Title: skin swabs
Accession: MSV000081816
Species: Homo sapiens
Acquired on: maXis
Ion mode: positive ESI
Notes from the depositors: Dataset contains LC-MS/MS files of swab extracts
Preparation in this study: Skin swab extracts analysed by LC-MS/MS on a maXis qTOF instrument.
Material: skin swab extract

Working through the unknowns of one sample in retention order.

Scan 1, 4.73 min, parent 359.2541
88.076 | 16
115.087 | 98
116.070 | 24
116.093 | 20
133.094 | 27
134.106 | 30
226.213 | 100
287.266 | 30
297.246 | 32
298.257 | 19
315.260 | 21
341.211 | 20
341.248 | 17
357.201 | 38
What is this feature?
Likely formula C18H34N2O5 ([M+H]+, ion C18H35N2O5+).

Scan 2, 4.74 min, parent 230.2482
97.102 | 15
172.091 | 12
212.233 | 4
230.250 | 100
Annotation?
The ion is C14H32NO+.

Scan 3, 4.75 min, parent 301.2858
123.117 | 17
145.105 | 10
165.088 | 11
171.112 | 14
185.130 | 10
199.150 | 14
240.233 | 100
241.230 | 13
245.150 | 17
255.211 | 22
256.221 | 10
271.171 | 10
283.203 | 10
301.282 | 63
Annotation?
Best ion formula, uncertain: C17H37N2O2+.
Ranked candidates for C17H36N2O2 [M+H]+: lauramidopropyl dimethylamine oxide, CCCCCCCCCCCC(=O)NCCC[N+](C)(C)[O-] (38%); other (62%)

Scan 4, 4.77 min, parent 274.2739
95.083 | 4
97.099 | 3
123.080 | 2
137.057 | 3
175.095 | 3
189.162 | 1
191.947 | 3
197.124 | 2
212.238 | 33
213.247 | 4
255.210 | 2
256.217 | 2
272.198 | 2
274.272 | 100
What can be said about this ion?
Best ion formula, uncertain: C16H36NO2+.

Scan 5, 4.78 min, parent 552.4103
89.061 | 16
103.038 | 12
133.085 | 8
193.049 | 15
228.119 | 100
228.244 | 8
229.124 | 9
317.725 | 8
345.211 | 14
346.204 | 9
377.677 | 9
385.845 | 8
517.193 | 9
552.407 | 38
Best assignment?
By mass alone: 103.038 C4H7O3+, 89.061 C4H9O2+.

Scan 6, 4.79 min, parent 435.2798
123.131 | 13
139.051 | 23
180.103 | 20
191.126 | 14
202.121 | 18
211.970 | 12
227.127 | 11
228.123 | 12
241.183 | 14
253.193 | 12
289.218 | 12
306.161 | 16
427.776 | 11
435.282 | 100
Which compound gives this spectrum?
Losses from the precursor: C6H10O4 to 289.218.

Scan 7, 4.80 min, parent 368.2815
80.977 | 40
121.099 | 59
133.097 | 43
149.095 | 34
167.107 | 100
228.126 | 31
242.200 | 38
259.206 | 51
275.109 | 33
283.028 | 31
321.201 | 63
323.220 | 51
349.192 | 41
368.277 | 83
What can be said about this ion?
Best ion formula, uncertain: C21H38NO4+. A better scan would help confirm this.

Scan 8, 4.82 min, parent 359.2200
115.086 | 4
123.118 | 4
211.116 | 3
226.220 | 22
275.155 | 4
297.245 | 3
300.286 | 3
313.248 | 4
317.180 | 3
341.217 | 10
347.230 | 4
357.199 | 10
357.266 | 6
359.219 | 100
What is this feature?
Best ion formula, uncertain: C20H32NaO4+. A better scan would help confirm this.

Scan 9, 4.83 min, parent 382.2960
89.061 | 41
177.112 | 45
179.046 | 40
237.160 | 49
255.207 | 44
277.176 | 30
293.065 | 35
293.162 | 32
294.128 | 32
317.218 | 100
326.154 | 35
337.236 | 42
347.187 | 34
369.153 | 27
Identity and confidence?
Losses from the precursor: C2H7N to 337.236. By mass alone: 89.061 C4H9O2+.

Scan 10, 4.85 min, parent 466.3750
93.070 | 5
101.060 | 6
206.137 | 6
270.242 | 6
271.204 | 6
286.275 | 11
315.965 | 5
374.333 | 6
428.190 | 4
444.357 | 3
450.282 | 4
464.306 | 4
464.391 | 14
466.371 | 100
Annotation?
By mass alone: 93.070 C7H9+.

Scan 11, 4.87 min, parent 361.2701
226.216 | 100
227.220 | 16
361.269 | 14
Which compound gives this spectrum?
Likely formula C18H36N2O5 ([M+H]+, ion C18H37N2O5+).
Ranked candidates for C18H36N2O5 [M+H]+: CCCCCCCCCCCC(=O)NCCN(CC(=O)O)C(O)CO (45%); CCCCCCCCCCCC(=O)NCC[N+]([O-])(CCO)CC(=O)O (in silico) (4%); other (51%)

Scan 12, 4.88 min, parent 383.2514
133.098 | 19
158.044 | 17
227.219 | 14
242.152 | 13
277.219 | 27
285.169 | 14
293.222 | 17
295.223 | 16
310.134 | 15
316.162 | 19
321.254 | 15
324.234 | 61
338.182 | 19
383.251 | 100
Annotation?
Best ion formula, uncertain: C18H36N2NaO5+. This ion alone may not settle the call.

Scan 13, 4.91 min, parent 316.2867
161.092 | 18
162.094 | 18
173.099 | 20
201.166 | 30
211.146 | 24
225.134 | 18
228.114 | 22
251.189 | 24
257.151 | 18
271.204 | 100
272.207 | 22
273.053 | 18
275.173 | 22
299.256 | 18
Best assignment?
Best ion formula, uncertain: C18H38NO3+. A better scan would help confirm this. Some main peaks are unassigned, so the spectrum may be mixed.

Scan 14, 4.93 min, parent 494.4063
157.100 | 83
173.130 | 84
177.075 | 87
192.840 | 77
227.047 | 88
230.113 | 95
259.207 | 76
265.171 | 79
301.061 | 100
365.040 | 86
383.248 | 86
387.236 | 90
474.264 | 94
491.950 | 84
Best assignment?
Best ion formula, uncertain: C26H56NO7+. A better scan would help confirm this. Some main peaks are unassigned, so the spectrum may be mixed.

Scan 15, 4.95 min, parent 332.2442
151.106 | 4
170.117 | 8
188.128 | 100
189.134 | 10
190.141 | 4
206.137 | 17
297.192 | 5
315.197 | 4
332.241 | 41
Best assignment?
Candidate ion formulas, none certain: C17H34NO5+ 0.48.

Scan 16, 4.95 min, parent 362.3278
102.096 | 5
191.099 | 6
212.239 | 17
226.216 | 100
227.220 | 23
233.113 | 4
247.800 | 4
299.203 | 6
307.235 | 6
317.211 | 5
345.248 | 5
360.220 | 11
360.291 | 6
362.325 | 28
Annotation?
Best ion formula, uncertain: C20H44NO4+. A better scan would help confirm this.

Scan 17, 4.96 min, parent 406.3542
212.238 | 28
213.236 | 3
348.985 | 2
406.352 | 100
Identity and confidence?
Best ion formula, uncertain: C22H48NO5+. A better scan would help confirm this.
Ranked candidates for C22H47NO5 [M+H]+: CCCCCCCCCCCCN(CCO)CCOCCOCCOCCO (44%); other (56%)

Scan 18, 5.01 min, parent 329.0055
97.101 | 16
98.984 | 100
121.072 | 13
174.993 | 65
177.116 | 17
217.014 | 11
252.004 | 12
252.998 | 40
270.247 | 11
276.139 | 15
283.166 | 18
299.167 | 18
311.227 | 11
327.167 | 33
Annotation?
By mass alone: 97.101 C7H13+. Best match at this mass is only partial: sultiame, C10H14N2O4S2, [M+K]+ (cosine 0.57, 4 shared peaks).

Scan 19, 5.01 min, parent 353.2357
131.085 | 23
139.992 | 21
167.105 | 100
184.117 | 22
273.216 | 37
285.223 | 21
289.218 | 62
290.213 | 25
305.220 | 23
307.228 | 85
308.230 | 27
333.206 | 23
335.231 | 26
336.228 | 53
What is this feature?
Losses from the precursor: CH2O2 to 307.228, CH2O2 + H2O to 289.218. The ion is C20H33O5+. A better scan would help confirm this. Some main peaks are unassigned, so the spectrum may be mixed.

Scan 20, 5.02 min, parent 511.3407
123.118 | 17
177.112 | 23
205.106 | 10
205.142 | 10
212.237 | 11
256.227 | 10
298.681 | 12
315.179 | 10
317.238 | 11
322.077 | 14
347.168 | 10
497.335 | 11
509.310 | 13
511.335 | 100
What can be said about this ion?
Best ion formula, uncertain: C30H48NaO5+. This ion alone may not settle the call.

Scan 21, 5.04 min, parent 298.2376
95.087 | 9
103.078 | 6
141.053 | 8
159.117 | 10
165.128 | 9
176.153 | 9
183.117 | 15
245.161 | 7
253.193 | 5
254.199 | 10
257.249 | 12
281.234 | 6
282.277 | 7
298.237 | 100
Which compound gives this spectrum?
The ion is C17H32NO3+. A better scan would help confirm this.

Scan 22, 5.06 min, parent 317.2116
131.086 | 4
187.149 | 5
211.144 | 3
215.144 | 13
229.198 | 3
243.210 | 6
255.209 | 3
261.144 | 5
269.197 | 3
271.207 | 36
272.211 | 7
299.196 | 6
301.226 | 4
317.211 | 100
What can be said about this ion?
Losses from the precursor: CH2O2 to 271.207, C2H2O3 to 243.210. Likely formula C20H28O3 ([M+H]+, ion C20H29O3+).

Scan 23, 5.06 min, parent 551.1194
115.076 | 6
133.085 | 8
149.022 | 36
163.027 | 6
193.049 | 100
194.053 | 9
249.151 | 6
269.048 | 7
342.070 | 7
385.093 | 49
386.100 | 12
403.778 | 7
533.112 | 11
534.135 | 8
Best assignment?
Losses from the precursor: H2O to 533.112. Tentatively O=C(O)c1ccc(C(=O)OCCOC(=O)c2ccc(C(=O)OCCOC(=O)c3ccc(C(=O)O)cc3)cc2)cc1 (C28H22O12, [M+H]+). Class: Carboxylic acids and derivatives. A better scan would help confirm this.
Ranked candidates for C28H22O12 [M+H]+: O=C(O)c1ccc(C(=O)OCCOC(=O)c2ccc(C(=O)OCCOC(=O)c3ccc(C(=O)O)cc3)cc2)cc1 (66%); other (34%)

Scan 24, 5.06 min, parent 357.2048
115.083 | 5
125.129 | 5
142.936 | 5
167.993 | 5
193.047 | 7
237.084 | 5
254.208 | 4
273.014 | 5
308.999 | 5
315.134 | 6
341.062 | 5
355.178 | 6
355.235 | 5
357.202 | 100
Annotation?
Best ion formula, uncertain: C20H30NaO4+. A better scan would help confirm this.

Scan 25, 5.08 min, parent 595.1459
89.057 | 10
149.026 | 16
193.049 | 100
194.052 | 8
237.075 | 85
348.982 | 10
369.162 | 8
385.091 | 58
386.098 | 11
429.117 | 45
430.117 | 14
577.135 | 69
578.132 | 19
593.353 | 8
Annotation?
Losses from the precursor: H2O to 577.135. Tentatively O=C(O)c1ccc(C(=O)OCCOC(=O)c2ccc(C(=O)OCCOC(=O)c3ccc(C(=O)OCCO)cc3)cc2)cc1 (C30H26O13, [M+H]+).
Ranked candidates for C30H26O13 [M+H]+: O=C(O)c1ccc(C(=O)OCCOC(=O)c2ccc(C(=O)OCCOC(=O)c3ccc(C(=O)OCCO)cc3)cc2)cc1 (57%); other (43%)

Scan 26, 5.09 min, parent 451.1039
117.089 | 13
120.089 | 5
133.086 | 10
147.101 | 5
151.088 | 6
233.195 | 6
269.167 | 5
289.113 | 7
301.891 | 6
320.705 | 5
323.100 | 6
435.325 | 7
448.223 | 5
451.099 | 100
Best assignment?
Best ion formula, uncertain: C22H20NaO9+. This ion alone may not settle the call.

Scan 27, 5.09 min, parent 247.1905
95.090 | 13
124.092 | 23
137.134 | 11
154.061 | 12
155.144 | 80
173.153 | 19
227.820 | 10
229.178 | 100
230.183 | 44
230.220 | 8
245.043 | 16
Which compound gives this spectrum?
A weak lead: MG 10:0, C13H26O4, [M+H]+. A better scan would help confirm this.

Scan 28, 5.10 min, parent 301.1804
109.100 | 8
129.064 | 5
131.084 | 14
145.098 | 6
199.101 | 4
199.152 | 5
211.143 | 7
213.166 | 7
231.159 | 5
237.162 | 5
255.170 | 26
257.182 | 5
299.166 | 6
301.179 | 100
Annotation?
Losses from the precursor: CH2O2 + H2O to 237.162. Best ion formula, uncertain: C19H25O3+.

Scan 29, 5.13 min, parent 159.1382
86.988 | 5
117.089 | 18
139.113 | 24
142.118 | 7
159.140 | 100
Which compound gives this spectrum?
Likely formula C9H18O2 ([M+H]+, ion C9H19O2+).
